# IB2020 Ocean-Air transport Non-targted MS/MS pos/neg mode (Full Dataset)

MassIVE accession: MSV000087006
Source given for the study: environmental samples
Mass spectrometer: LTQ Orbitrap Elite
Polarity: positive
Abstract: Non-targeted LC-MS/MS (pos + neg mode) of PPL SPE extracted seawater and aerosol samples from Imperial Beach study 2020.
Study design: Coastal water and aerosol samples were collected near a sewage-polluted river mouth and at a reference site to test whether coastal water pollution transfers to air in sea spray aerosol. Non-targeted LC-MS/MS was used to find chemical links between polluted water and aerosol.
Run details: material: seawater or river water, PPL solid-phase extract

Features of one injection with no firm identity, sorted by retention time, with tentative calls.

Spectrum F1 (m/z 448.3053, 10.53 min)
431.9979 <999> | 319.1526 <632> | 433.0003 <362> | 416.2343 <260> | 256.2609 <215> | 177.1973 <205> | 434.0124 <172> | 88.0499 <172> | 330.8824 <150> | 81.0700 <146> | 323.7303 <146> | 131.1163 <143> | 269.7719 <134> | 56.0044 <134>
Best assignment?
Best ion formula, uncertain: C26H42NO5+. Another ion of the same compound would help confirm this.

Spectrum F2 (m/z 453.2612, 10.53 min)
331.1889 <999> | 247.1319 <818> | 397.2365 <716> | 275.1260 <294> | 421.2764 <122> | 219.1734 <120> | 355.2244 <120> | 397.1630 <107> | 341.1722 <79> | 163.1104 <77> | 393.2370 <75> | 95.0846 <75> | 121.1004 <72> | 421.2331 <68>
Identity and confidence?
Likely formula C26H38O5 ([M+Na]+, ion C26H38NaO5+). Another ion of the same compound would help confirm this. Estimated probability 0.80.
Assigned peaks: m/z 95.0846 C7H11+ | m/z 121.1004 C9H13+ | m/z 163.1104 C11H15O+ | m/z 219.1734 C15H23O+ | m/z 247.1319 C15H19O3+ | m/z 275.1260 C16H19O4+ | m/z 331.1889 C20H27O4+ | m/z 355.2244 C23H31O3+ | m/z 397.2365 C25H33O4+ | m/z 421.2331 C25H34NaO4+

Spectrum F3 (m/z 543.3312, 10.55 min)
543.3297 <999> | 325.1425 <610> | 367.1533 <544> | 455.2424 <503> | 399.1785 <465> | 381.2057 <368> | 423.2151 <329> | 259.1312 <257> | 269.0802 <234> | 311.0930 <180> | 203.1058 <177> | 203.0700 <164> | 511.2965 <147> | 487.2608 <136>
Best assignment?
Best ion formula, uncertain: C32H47O7+. Estimated probability 0.66.
Assigned peaks: m/z 203.0700 C12H11O3+ | m/z 203.1058 C13H15O2+ | m/z 259.1312 C16H19O3+ | m/z 269.0802 C16H13O4+ | m/z 325.1425 C20H21O4+ | m/z 399.1785 C23H27O6+ | m/z 543.3297 C32H47O7+ (precursor)

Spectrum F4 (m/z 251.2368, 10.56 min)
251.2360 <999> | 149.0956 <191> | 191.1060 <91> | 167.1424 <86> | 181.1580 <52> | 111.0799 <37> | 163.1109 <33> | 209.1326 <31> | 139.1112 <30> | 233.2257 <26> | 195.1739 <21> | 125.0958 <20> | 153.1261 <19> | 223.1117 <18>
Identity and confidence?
Likely formula C17H30O ([M+H]+, ion C17H31O+).

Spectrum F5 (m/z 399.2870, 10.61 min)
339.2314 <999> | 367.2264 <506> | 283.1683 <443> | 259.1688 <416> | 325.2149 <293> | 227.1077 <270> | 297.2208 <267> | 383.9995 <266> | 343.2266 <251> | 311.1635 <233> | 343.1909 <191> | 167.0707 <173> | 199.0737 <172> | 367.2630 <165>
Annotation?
The ion is C24H40NaO3+. Another ion of the same compound would help confirm this.

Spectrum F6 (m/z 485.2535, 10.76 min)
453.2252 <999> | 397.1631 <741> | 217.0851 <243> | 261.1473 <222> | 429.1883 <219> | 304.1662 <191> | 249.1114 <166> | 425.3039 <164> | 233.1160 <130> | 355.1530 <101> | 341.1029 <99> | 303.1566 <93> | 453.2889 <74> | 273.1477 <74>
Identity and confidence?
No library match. Tentative formulas, best first: C28H37O7+ 0.68. Under C28H37O7+: fragments: 453.2252 C27H33O6+, 429.1883 C24H29O7+, 397.1631 C23H25O6+, 355.1530 C21H23O5+, 273.1477 C17H21O3+, 261.1473 C16H21O3+, 249.1114 C14H17O4+, 233.1160 C14H17O3+, 217.0851 C13H13O3+. Losses from the precursor: CH4O to 453.2252.

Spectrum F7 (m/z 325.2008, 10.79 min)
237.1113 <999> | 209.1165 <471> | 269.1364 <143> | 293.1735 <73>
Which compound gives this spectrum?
Likely formula C18H28O5 ([M+H]+, ion C18H29O5+). Estimated probability 0.82.
Assigned peaks: m/z 209.1165 C12H17O3+ | m/z 237.1113 C13H17O4+ | m/z 269.1364 C14H21O5+ | m/z 293.1735 C17H25O4+

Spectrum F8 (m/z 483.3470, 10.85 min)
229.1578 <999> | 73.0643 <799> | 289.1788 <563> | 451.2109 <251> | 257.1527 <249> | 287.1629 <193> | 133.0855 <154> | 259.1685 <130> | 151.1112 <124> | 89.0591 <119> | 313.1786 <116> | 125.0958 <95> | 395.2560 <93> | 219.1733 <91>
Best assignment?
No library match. No formula scored well. By mass alone: 151.1112 C10H15O+, 133.0855 C6H13O3+, 125.0958 C8H13O+, 89.0591 C4H9O2+, 73.0643 C4H9O+. Commonly read as 133.0855 (polyethylene glycol unit), though other structures fit.

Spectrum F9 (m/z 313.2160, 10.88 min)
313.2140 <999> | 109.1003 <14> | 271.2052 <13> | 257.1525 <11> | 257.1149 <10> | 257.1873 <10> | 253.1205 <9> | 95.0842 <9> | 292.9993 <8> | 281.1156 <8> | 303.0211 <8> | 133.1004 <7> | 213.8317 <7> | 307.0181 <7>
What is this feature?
Best ion formula, uncertain: C21H29O2+.

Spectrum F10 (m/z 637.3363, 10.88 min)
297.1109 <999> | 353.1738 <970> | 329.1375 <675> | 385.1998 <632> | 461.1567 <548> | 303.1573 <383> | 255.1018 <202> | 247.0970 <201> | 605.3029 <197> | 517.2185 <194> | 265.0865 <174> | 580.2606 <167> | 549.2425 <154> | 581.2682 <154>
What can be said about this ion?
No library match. No formula scored well.

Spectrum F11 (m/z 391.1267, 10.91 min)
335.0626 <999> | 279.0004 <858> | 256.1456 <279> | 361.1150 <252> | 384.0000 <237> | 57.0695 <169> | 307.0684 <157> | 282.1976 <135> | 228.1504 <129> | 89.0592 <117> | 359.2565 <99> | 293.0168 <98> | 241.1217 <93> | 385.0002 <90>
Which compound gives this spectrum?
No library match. No formula scored well. Losses from the precursor: CH2O to 361.1150, C4H8 to 335.0626. By mass alone: 89.0592 C4H9O2+, 57.0695 C4H9+.

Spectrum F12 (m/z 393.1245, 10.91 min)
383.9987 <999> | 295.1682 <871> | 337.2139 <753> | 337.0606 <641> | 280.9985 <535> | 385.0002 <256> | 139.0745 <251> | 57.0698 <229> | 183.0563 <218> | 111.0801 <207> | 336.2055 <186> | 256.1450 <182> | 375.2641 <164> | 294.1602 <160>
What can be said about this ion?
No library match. No formula scored well. Losses from the precursor: C4H8 to 337.0606. By mass alone: 111.0801 C7H11O+, 57.0698 C4H9+.

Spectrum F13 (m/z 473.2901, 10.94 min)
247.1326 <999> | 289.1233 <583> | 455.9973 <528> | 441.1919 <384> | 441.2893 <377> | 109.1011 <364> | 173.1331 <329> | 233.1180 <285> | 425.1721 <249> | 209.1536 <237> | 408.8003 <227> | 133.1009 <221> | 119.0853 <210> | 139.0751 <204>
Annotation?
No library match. No formula scored well. By mass alone: 139.0751 C8H11O2+, 133.1009 C10H13+, 119.0853 C9H11+, 109.1011 C8H13+.

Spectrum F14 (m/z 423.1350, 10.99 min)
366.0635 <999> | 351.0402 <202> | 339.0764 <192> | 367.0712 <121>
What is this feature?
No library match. Tentative formulas, best first: C20H25Cl2N4O2+ 0.25. Losses from the precursor: C4H8 to 367.0712.

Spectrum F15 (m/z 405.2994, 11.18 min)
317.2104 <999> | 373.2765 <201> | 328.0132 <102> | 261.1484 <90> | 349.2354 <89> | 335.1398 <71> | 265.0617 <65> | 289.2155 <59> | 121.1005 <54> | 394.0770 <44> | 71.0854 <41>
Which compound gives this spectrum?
Best ion formula, uncertain: C25H41O4+. Estimated probability 0.59.
Assigned peaks: m/z 71.0854 C5H11+ | m/z 121.1005 C9H13+ | m/z 261.1484 C16H21O3+ | m/z 289.2155 C19H29O2+ | m/z 317.2104 C20H29O3+ | m/z 349.2354 C21H33O4+

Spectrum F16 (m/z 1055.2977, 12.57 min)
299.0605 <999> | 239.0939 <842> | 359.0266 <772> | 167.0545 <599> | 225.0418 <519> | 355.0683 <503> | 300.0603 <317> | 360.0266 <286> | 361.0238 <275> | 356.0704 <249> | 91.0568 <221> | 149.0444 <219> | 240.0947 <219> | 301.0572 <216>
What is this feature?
Reads as siloxane background ion. Estimated probability 0.95.

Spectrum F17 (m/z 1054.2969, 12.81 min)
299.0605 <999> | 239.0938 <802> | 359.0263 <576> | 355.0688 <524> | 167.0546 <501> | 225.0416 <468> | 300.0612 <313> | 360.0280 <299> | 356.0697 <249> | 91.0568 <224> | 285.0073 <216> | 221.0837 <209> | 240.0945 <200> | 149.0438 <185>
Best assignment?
Reads as siloxane background ion. Estimated probability 0.95.
